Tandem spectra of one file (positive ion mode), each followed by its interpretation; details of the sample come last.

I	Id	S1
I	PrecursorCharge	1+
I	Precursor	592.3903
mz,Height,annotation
74.0969,27,
87.0445,108,C4H7O2+
89.0602,999,C4H9O2+
107.0707,28,
131.0707,32,
133.0860,505,C6H13O3+
177.1121,107,C8H17O4+
216.8826,40,
Result: Ion C26H58NO13+, likely [M+NH4]+ of C26H54O13; structure open. Class: Organooxygen compounds. RT 3.7 min.
Possible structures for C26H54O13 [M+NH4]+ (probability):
  CCOCCOCCOCCOCCOCCOCCOCCOCCOCCOCCOCCOCCO: 0.43
  OCCOCCOCCOCCOCCOCCCCOCCOCCOCCOCCOCCOCCO: 0.05
  not listed: 0.52

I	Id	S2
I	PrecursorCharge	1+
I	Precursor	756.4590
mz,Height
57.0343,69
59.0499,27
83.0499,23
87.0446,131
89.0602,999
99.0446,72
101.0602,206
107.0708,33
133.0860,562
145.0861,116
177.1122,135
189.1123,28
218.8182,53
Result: Low-mass fragments fit 145.0861 C7H13O3+, 133.0860 C6H13O3+, 101.0602 C5H9O2+, 99.0446 C5H7O2+, 89.0602 C4H9O2+, 87.0446 C4H7O2+. Often a marker: 133.0860 (polyethylene glycol unit), 89.0602 (polyethylene glycol unit); isomers are possible. No formula scored well. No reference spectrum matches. RT 3.7 min.

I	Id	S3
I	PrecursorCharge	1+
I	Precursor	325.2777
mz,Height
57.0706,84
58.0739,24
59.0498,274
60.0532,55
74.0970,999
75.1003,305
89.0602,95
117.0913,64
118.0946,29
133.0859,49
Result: Low-mass fragments fit 117.0913 C6H13O2+, 89.0602 C4H9O2+, 74.0970 C4H12N+, 59.0498 C3H7O+, 57.0706 C4H9+. No formula scored well. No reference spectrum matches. RT 3.8 min.

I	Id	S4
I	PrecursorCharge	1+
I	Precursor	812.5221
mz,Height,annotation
57.0344,28,
57.0706,137,C4H9+
74.0970,999,
87.0447,79,C4H7O2+
89.0602,429,C4H9O2+
99.0445,34,
101.0602,110,C5H9O2+
133.0860,321,C6H13O3+
145.0860,59,C7H13O3+
177.1124,85,C8H17O4+
303.3350,29,
Result: Tentative composition C36H78NO18+. This spectrum alone may not be enough to confirm it. RT 3.8 min.

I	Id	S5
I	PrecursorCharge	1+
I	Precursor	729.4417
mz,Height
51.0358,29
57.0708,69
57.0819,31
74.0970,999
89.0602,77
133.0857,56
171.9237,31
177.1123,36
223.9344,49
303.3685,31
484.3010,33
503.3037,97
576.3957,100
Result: Low-mass fragments fit 89.0602 C4H9O2+, 74.0970 C4H12N+. No formula scored well. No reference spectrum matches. RT 3.8 min.

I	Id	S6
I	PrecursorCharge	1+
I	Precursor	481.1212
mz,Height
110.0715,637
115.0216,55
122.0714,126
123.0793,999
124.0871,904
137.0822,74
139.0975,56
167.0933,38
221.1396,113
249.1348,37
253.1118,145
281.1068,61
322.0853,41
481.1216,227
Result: Low-mass fragments fit 137.0822 C6H9N4+, 124.0871 C6H10N3+, 122.0714 C6H8N3+, 110.0715 C5H8N3+. Often a marker: 110.0715 (histidine immonium); isomers are possible. Formula candidates: C20H25N4O6S2+ (96% of fragment height). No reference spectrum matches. RT 3.8 min.

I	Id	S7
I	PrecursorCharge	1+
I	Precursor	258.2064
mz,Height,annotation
57.0706,100,C4H9+
74.0971,999,C4H12N+
86.0969,109,C5H12N+
98.9762,40,
112.0759,87,C6H10NO+
116.9864,43,
137.0594,94,C8H9O2+
205.1224,72,
215.7957,43,
218.2168,177,
222.1492,89,
240.1358,67,
240.1593,186,
241.1428,53,
Result: Tentative composition C14H28NO3+. RT 3.8 min.

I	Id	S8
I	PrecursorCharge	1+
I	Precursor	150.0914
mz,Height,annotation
72.0450,205,C3H6NO+
105.0337,999,C7H5O+
150.0913,627,C9H12NO+ (precursor)
Result: [M+H]+ of C9H11NO; best candidate, uncertain: N,N-dimethylbenzamide, CN(C)C(=O)c1ccccc1. RT 3.8 min.
Possible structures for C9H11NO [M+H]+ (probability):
  N,N-dimethylbenzamide, CN(C)C(=O)c1ccccc1: 0.52
  not listed: 0.48

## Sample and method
MS platform: Q Exactive HF
Preparation in this study: Culture supernatant extracted by solid phase extraction (PPL); untargeted LC-MS/MS on Q Exactive HF.
Run details: extract: solid phase extraction (PPL); material: culture supernatant
Project: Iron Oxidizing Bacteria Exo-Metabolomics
Keywords: Non-targeted Metabolomics, Iron Oxidizing Bacteria, Exo-Metabolome
